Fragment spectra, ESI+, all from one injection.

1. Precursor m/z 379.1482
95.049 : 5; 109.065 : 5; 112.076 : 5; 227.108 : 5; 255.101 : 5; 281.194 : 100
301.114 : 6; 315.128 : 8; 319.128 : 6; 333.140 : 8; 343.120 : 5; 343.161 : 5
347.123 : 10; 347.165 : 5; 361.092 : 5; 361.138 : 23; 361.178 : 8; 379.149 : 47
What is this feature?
Best ion formula, uncertain: C18H23N2O7+. A better scan would help confirm this. Elutes at 163 s.

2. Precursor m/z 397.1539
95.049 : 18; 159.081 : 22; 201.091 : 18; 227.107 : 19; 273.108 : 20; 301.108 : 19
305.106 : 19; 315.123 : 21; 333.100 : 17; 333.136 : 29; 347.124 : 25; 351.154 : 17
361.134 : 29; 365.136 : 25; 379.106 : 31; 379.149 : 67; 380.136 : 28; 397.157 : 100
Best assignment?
Reads as calcium adduct ion (CaC15H32NO6Cl+). (p = 0.68). Elutes at 163 s.

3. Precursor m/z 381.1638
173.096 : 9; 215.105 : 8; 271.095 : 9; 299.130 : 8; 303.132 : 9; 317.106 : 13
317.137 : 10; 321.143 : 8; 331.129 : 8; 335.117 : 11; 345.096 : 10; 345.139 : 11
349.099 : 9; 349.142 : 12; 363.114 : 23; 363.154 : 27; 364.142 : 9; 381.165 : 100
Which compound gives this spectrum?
Best ion formula, uncertain: C18H25N2O7+. A better scan would help confirm this. (p = 0.69). Elutes at 163 s.
Assigned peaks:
m/z 381.165 C18H25N2O7+ (precursor)
m/z 363.154 C18H23N2O6+ (H2O lost)
m/z 331.129 C17H19N2O5+ (CH6O2 lost)
m/z 321.143 C16H21N2O5+ (C2H4O2 lost)
m/z 303.132 C13H21NO7+•
m/z 173.096 C12H13O+

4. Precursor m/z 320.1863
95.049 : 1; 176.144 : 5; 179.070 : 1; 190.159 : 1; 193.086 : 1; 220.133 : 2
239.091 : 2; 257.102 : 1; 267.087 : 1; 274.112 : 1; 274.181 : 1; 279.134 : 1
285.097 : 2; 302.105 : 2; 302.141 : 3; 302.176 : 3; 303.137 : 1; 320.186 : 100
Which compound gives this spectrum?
Best ion formula, uncertain: C18H26NO4+. (p = 0.75). Elutes at 164 s.
Assigned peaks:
m/z 320.186 C18H26NO4+ (precursor)
m/z 302.176 C18H24NO3+ (H2O lost)
m/z 274.181 C17H24NO2+ (CH2O2 lost)
m/z 220.133 C13H18NO2+
m/z 193.086 C11H13O3+
m/z 190.159 C13H20N+
m/z 179.070 C10H11O3+
m/z 176.144 C12H18N+
m/z 95.049 C6H7O+

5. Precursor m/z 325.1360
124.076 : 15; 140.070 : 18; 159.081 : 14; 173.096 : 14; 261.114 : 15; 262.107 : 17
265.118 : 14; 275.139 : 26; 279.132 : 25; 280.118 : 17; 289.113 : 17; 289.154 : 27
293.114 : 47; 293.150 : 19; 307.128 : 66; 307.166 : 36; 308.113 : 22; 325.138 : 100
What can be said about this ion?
Best ion formula, uncertain: C16H19F2N2O3+. Elutes at 164 s.

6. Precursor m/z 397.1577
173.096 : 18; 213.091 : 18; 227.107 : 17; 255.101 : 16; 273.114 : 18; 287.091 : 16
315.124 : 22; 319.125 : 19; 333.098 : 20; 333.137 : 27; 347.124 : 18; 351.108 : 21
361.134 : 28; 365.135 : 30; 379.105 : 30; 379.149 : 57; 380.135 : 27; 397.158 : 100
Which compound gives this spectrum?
Reads as calcium adduct ion (CaC15H33O7S+). (p = 0.68). Elutes at 164 s.

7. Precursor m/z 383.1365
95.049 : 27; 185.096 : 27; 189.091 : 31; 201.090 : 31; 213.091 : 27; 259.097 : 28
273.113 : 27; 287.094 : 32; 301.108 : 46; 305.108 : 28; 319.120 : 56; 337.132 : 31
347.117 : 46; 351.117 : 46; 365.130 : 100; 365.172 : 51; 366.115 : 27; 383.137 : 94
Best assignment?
Precursor loses 2 H2O to 347.117, CH2O2 to 337.132, CH2O2 + H2O to 319.120. Small ions: 95.049 C6H7O+. No confident formula. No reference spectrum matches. Elutes at 165 s.

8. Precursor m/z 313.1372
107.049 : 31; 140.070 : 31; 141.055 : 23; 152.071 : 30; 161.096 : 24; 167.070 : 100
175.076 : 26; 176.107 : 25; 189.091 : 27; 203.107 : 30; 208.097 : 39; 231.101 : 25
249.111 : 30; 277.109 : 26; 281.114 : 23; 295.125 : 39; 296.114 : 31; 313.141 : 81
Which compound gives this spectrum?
Small ions: 141.055 C7H9O3+, 140.070 C7H10NO2+, 107.049 C7H7O+. No confident formula. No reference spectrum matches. Elutes at 165 s.

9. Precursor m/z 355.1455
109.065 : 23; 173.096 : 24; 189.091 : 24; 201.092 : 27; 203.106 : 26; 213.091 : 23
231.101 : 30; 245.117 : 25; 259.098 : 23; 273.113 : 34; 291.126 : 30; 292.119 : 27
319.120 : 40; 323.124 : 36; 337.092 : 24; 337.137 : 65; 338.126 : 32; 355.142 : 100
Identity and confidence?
Reads as calcium adduct ion (CaC13H31O6S+). (p = 0.70). Elutes at 165 s.

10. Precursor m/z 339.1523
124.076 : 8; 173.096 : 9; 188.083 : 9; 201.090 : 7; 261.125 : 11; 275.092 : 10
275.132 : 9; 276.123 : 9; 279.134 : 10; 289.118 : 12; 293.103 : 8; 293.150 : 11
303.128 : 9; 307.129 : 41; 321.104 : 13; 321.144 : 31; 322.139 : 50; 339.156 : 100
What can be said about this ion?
Small ions: 124.076 C7H10NO+. No confident formula. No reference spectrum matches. Elutes at 166 s.

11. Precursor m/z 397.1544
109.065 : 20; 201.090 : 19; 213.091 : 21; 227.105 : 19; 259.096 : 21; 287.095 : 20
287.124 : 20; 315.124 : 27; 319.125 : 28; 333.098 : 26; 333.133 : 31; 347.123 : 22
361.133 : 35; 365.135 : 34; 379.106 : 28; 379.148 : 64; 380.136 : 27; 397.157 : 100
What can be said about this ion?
Reads as calcium adduct ion (CaC15H32NO6Cl+). (p = 0.68). Elutes at 166 s.

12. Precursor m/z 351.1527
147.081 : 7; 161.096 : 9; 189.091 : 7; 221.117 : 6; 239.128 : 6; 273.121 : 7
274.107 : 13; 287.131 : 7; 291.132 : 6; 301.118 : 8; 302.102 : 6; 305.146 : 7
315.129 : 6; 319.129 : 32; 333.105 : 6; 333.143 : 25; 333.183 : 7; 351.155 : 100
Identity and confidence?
Precursor loses CH2O2 to 305.146, C2H4O2 to 291.132. No confident formula. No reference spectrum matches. Elutes at 167 s.

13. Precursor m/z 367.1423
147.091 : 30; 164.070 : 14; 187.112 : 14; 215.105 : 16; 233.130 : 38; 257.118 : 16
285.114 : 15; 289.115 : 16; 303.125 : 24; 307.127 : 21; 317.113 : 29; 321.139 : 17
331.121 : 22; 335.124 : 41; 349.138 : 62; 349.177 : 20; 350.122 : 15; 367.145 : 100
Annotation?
Precursor loses 2 H2O to 331.121. Small ions: 147.091 C9H11N2+. No confident formula. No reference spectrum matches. Elutes at 168 s.

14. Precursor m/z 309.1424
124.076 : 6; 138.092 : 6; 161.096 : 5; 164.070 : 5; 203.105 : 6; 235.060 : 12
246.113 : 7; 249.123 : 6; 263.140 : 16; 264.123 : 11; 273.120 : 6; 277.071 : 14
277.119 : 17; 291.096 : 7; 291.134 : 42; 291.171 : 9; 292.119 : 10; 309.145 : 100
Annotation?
Precursor loses 2 H2O to 273.120. Small ions: 138.092 C8H12NO+, 124.076 C7H10NO+. No confident formula. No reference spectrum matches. Elutes at 168 s.

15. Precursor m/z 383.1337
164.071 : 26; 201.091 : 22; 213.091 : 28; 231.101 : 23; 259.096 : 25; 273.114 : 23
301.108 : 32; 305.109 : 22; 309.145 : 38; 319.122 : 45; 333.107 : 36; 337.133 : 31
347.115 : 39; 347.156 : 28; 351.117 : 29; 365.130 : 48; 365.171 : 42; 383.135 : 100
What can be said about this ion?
Best ion formula, uncertain: C18H23O9+. Another ion of the same compound would help confirm this. Elutes at 170 s.

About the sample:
Source given for the study: environmental samples
Mass spectrometer: Q Exactive
Study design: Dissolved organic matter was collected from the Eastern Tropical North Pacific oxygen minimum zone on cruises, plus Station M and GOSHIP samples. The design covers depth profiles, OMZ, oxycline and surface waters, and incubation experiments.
Extract: solid phase extraction (PPL), methanol
Material: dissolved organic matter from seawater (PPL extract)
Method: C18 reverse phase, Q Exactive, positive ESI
Data set: Lab ETNP 2017 and 2018
Keywords: DOM, marine metabolomes
